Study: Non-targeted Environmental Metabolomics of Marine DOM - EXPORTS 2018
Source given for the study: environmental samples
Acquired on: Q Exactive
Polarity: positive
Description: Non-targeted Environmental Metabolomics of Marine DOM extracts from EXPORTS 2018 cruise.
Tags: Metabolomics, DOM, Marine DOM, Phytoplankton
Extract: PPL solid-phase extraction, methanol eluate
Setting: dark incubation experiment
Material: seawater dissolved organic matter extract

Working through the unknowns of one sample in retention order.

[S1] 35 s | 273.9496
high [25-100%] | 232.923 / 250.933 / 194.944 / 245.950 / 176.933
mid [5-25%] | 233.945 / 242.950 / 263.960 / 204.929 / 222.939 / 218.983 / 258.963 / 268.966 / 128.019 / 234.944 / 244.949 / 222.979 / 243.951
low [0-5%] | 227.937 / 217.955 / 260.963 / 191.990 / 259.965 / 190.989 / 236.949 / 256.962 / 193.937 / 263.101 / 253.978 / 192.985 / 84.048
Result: Reads as inorganic or metal-containing ion.

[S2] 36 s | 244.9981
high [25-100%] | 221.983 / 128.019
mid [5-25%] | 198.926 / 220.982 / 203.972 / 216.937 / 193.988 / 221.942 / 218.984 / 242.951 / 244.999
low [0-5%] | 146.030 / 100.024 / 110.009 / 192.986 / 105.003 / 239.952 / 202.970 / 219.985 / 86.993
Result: Reads as inorganic or metal-containing ion.

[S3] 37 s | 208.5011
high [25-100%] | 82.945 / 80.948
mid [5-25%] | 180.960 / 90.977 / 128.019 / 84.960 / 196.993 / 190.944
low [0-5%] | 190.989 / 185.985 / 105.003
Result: Reads as inorganic or metal-containing ion.

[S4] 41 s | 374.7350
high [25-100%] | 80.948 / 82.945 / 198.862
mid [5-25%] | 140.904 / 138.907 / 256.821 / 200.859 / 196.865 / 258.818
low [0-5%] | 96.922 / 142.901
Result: Reads as inorganic or metal-containing ion.

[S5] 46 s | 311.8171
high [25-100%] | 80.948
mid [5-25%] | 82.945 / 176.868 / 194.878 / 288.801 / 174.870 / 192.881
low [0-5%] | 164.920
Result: Reads as inorganic or metal-containing ion.

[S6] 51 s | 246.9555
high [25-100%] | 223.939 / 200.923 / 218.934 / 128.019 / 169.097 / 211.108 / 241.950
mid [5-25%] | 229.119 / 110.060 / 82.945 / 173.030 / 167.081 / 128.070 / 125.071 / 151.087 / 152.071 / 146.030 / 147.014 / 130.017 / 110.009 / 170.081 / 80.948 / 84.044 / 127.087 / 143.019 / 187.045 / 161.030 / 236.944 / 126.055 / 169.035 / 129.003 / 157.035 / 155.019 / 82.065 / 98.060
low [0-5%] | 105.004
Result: Reads as inorganic or metal-containing ion.

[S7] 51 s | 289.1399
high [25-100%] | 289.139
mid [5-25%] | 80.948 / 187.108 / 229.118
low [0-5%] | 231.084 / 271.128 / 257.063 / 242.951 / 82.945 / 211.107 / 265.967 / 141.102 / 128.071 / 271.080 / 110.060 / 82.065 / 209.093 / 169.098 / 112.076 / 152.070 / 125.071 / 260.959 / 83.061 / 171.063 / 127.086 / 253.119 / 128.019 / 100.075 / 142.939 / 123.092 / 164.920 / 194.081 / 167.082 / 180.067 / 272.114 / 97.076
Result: Best ion formula, uncertain: C12H21N2O6+.

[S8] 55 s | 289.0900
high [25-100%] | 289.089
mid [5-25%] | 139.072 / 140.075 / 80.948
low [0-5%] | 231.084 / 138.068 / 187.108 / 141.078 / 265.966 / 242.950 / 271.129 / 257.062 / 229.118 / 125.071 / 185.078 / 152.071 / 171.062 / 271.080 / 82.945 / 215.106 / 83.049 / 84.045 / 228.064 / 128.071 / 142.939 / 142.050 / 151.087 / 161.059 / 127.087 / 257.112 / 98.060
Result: Small ions: 152.071 C8H10NO2+, 125.071 C6H9N2O+. No confident formula. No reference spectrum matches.

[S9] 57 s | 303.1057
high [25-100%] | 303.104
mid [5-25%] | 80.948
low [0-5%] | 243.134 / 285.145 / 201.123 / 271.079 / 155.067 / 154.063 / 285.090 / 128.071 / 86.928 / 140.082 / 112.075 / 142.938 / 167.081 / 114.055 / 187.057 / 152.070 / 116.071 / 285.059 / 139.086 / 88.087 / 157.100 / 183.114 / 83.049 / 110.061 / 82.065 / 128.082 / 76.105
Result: Neutral losses: CH4O to 271.079. Small ions: 167.081 C8H11N2O2+, 140.082 C6H10N3O+, 139.086 C7H11N2O+, 128.082 C5H10N3O+, 128.071 C6H10NO2+, 116.071 C5H10NO2+, 114.055 C5H8NO2+, 88.087 C3H10N3+, 83.049 C5H7O+, 82.065 C5H8N+. No confident formula. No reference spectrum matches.

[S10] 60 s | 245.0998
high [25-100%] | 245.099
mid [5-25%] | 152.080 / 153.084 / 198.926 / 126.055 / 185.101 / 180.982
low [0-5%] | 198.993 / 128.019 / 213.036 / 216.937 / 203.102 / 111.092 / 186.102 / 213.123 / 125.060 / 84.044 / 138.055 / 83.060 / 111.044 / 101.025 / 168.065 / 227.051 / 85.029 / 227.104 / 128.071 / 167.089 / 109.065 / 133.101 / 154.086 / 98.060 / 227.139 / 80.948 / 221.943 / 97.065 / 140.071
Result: Small ions: 168.065 C8H10NO3+, 138.055 C7H8NO2+, 133.101 C10H13+, 128.071 C6H10NO2+, 126.055 C6H8NO2+, 111.092 C6H11N2+, 109.065 C7H9O+, 98.060 C5H8NO+, 84.044 C4H6NO+, 83.060 C4H7N2+. Possible markers: 84.044 (glutamate or glutamine fragment). No confident formula. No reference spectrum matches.

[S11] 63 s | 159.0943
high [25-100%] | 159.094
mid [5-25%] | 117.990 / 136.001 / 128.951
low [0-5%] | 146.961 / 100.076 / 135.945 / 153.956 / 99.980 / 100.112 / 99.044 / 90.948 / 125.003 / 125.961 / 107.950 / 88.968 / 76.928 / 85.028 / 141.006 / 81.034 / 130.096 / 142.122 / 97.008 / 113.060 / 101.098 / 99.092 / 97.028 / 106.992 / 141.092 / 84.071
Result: Small ions: 100.112 C6H14N+. No confident formula. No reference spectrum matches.

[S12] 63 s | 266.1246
high [25-100%] | 266.126 [C11H16N5O3+ precursor]
mid [5-25%] | 133.065
low [0-5%] | 248.149 / 181.086 / 163.075 / 128.070 [C6H10NO2+] / 189.095 / 124.040 [C6H6NO2+] / 156.066 [C7H10NO3+] / 199.097 / 129.055 [C6H9O3+] / 216.087 [C10H10N5O+ (loss of CH6O2)] / 248.111 / 216.124 / 248.092 / 206.119 / 224.113 / 126.056 [C6H8NO2+] / 206.082 / 114.055 [C5H8NO2+] / 111.044 [C6H7O2+] / 207.113 / 96.045 [C5H6NO+] / 139.039 [C7H7O3+] / 138.055 [C7H8NO2+] / 196.072 [C8H10N3O3+ (loss of C3H6N2)] / 88.039 [C3H6NO2+] / 141.055 [C7H9O3+] / 83.050 [C5H7O+] / 181.072 [C7H9N4O2+ (loss of C4H7NO)] / 248.130 / 85.029 [C4H5O2+] / 222.097 / 127.039 [C6H7O3+] / 194.118 / 220.134
Result: Best ion formula, uncertain: C11H16N5O3+. The call may need more than this one scan.

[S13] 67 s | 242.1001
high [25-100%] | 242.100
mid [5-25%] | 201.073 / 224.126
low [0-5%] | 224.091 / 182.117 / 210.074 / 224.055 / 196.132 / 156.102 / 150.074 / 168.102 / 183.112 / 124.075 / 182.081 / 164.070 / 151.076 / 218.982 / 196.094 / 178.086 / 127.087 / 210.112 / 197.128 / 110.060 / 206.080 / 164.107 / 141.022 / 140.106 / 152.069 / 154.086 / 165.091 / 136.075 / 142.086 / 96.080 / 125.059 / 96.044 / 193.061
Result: Best ion formula, uncertain: C9H17NNaO5+.

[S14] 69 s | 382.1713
high [25-100%] | 138.055 [C7H8NO2+] / 204.087 [C8H14NO5+] / 126.055 [C6H8NO2+] / 186.076 [C8H12NO4+] / 168.066 [C8H10NO3+] / 144.066 [C6H10NO3+]
mid [5-25%] | 190.107 [C8H16NO4+] / 364.111 / 84.044 [C4H6NO+] / 364.156 / 98.060 [C5H8NO+] / 83.049 [C5H7O+] / 111.044 [C6H7O2+] / 365.096 / 218.102 [C9H16NO5+] / 170.081 [C8H12NO3+] / 88.076 [C4H10NO+] / 182.081 [C9H12NO3+] / 140.071 [C7H10NO2+] / 99.044 [C5H7O2+] / 365.137 / 100.076 [C5H10NO+] / 127.039 [C6H7O3+] / 96.044 [C5H6NO+] / 200.091 / 110.060 [C6H8NO+] / 339.165 [C14H27O9+ (loss of HNCO)] / 188.128 [C9H18NO3+] / 116.070 [C5H10NO2+] / 86.060 [C4H8NO+] / 160.097 [C7H14NO3+] / 128.071 [C6H10NO2+] / 124.076 [C7H10NO+] / 141.054 [C7H9O3+] / 87.044 [C4H7O2+] / 158.081 [C7H12NO3+]
Result: [M+H]+ of C15H27NO10; a weak lead is alpha-Fucp-(1->3)-GlcpNAcOMe, COC1OC(CO)C(O)C(OC2OC(C)C(O)C(O)C2O)C1NC(C)=O or something close to it. Class: Organooxygen compounds.

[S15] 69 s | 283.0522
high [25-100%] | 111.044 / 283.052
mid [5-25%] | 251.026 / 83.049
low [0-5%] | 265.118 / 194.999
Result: Ranked ion formulas (unconfirmed): C17H12ClO2+ (71% of fragment height). Under C17H12ClO2+: fragment formulas: 251.026 C16H8ClO+, 111.044 C6H7O2+, 83.049 C5H7O+. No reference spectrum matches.
